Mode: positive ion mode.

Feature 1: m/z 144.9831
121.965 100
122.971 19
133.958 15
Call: Composition C5H2N2NaS+; not identified further. Some main peaks are unassigned, so the spectrum may be mixed. Elutes at 588 s.

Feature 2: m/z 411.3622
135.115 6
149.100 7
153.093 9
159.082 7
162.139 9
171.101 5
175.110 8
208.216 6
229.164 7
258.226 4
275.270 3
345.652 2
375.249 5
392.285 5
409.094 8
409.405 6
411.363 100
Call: Tentative composition C29H47O+. This scan alone may not settle the call. Elutes at 581 s.

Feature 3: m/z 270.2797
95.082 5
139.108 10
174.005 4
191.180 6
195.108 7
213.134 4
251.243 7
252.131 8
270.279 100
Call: Composition C17H36NO+; not identified further. This scan alone may not settle the call. Elutes at 578 s.

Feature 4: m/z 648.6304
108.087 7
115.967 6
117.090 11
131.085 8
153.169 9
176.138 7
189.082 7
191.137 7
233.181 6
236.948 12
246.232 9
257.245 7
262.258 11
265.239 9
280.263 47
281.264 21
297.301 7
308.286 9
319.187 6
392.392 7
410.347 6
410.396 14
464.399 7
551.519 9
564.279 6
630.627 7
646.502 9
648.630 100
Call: Tentatively the lipid Cer 42:2;O2 (C42H81NO3, [M+H]+). Elutes at 564 s.

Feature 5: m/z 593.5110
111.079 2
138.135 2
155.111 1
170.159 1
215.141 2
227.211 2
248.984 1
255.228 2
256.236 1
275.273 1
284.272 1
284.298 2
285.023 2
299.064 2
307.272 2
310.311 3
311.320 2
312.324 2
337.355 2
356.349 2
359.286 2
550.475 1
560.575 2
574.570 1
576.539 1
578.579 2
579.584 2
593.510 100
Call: Composition C35H70NaO5+; not identified further. Another ion of the same compound would help confirm this. Elutes at 580 s.

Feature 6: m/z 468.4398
105.073 6
131.070 5 C6H11O3+
133.089 5
144.109 6
166.161 4
187.149 4
201.172 8
226.218 100 C14H28NO+
227.220 16
229.243 5
243.154 6
243.211 7 C18H27+
244.227 44 C14H30NO2+
245.233 11
254.254 10
286.284 4
313.158 5
421.359 3
468.440 15 C29H58NO3+ precursor
Call: Tentative composition C29H58NO3+. This scan alone may not settle the call. (p = 0.88). Elutes at 564 s.

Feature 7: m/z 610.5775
106.086 4 C4H12NO2+
117.092 5 C6H13O2+
311.302 6
326.306 73 C20H40NO2+
327.309 15
344.315 12 C20H42NO3+
354.337 100 C22H44NO2+
355.337 18
356.341 5
372.353 4
608.506 3
610.570 25 C38H76NO4+ precursor
Call: C38H76NO4+; most likely C38H75NO4 as [M+H]+. No structure assigned. This scan alone may not settle the call. (p = 0.89). Elutes at 589 s.

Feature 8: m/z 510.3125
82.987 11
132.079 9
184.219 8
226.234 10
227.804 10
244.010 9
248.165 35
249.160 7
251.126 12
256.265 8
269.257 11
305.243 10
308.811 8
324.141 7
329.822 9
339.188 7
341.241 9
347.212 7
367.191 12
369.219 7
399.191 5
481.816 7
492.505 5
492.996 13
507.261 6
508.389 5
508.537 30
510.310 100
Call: Tentative composition C33H40N3O2+. This scan alone may not settle the call. Elutes at 595 s.

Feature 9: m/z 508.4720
113.131 8
115.076 9 C6H11O2+
211.204 9 C14H27O+
226.219 53
244.228 69 C14H30NO2+
245.234 18
248.169 8
253.266 11
254.247 100 C16H32NO+
255.241 16
256.252 10
271.279 7
272.258 28 C16H34NO2+
273.263 13
281.301 5
282.281 34
283.289 6
300.290 6 C18H38NO2+
301.301 8
303.307 7
309.306 11
312.335 7
326.310 11
419.280 8
421.356 10
435.415 7
505.279 5
508.472 29
Call: Probably Cer 32:2;O2, C32H61NO3, as [M+H]+. (p = 0.85). Elutes at 589 s.

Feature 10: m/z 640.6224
99.078 8
125.133 10 C9H17+
133.089 9
227.199 10 C14H27O2+
236.240 35
237.241 11
264.270 10 C18H34N+
268.258 10
272.258 15 C16H34NO2+
281.247 100 C18H33O2+
282.254 24
282.281 20 C18H36NO+
283.290 8
295.265 44 C19H35O2+
300.299 9
309.283 54
310.288 18
318.301 10 C18H40NO3+
338.338 12
602.584 10
604.601 15 C40H78NO2+ (2 H2O lost)
620.598 64
621.609 21
622.609 57 C40H80NO3+ (H2O lost)
623.615 17
637.505 21
638.500 16
640.624 85 C40H82NO4+ precursor
Call: C40H82NO4+; most likely C40H81NO4 as [M+H]+. No structure assigned. Class: Sphingolipids. (p = 0.92). Elutes at 582 s.

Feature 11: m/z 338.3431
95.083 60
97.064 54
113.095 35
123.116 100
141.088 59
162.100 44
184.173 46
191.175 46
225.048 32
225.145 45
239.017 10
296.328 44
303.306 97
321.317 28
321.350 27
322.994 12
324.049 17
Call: Composition C22H44NO+; not identified further. This scan alone may not settle the call. Elutes at 567 s.

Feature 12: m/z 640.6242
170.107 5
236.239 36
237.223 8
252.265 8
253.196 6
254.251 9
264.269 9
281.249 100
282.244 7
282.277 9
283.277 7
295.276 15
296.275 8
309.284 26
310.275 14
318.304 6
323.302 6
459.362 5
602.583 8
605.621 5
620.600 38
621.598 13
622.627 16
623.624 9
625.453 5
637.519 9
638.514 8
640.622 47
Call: Tentative composition C40H82NO4+. Elutes at 581 s.

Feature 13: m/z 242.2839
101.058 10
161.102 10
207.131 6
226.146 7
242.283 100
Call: Composition C16H36N+; not identified further. Elutes at 591 s.

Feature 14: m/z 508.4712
151.152 4
226.217 100 C14H28NO+
227.221 9
244.229 26
245.228 4
254.247 32 C16H32NO+
255.252 6
271.273 6
272.257 4
281.309 4
282.280 17 C18H36NO+
283.292 4
326.304 6 C20H40NO2+ (C12H22O lost)
508.473 8 C32H62NO3+ precursor
Call: Probably Cer 32:2;O2, C32H61NO3, as [M+H]+. (p = 0.89). Elutes at 586 s.

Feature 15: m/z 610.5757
101.072 5
107.085 4 C8H11+
117.093 7
175.139 3
266.274 5
282.279 7 C18H36NO+
291.214 3
307.265 5 C20H35O2+
311.294 4
326.304 100 C20H40NO2+
327.308 25
331.245 3
344.318 15 C20H42NO3+
354.336 70 C22H44NO2+
354.414 3
355.074 5
355.334 23
356.356 3
372.346 17 C22H46NO3+
383.143 4
483.904 3
592.571 3
610.574 24 C38H76NO4+ precursor
Call: C38H76NO4+; most likely C38H75NO4 as [M+H]+. No structure assigned. (p = 0.80). Elutes at 586 s.

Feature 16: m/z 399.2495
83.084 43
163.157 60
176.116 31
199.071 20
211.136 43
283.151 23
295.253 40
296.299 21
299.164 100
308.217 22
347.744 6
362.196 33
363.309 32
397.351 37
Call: Tentative composition C18H40O7P+. This scan alone may not settle the call. Some main peaks are unassigned, so the spectrum may be mixed. Elutes at 567 s.

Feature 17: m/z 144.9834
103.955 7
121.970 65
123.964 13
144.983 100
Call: Tentative composition C5H2N2NaS+. This scan alone may not settle the call. Elutes at 590 s.

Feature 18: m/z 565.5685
106.052 8
111.121 14
123.112 7
135.080 14 C9H11O+
181.125 12
182.087 8
192.178 10
225.116 8
233.194 8
239.127 9
279.074 10
281.299 18
282.283 46
283.285 21
298.291 7
299.316 17
309.326 19 C20H41N2+
310.308 82 C20H40NO+
312.286 4
312.319 9
326.313 7
327.337 22 C20H43N2O+
328.336 5
349.160 7
403.284 6
545.453 5
562.345 5
565.562 100 C36H73N2O2+ precursor
Call: [M+H]+ of C36H72N2O2; a weak lead is N-[2-(hexadecanoylamino)ethyl]octadecanamide, CCCCCCCCCCCCCCCCCC(=O)NCCNC(=O)CCCCCCCCCCCCCCC or something close to it. This scan alone may not settle the call. (p = 0.69). Elutes at 592 s.
Structure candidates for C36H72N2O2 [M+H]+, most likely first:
0.69 N-[2-(hexadecanoylamino)ethyl]octadecanamide, CCCCCCCCCCCCCCCCCC(=O)NCCNC(=O)CCCCCCCCCCCCCCC
0.31 other

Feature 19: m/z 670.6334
86.058 11
159.111 10
175.131 11
186.134 9
250.252 11 C17H32N+
251.239 10
254.294 9
255.232 11 C16H31O2+
263.241 9
264.262 13
268.264 65 C17H34NO+
269.261 12
270.291 9
282.280 31 C18H36NO+
283.285 21
296.295 9 C19H38NO+
297.273 10
300.288 25 C18H38NO2+
307.259 10
318.293 11
436.421 11
632.609 9
634.618 13
652.628 53 C41H82NO4+ (H2O lost)
653.625 12
667.504 25
668.531 16
670.633 100 C41H84NO5+ precursor
Call: C41H84NO5+; most likely C41H83NO5 as [M+H]+. No structure assigned. Class: Sphingolipids. (p = 0.75). Elutes at 564 s.

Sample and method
Organism: Homo sapiens
Mass spectrometer: maXis
Preparation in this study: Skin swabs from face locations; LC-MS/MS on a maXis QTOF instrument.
Sample: material: facial skin swab; time: day 1, 0 hours after first use; treatment: Colgate facial cleanser
Project: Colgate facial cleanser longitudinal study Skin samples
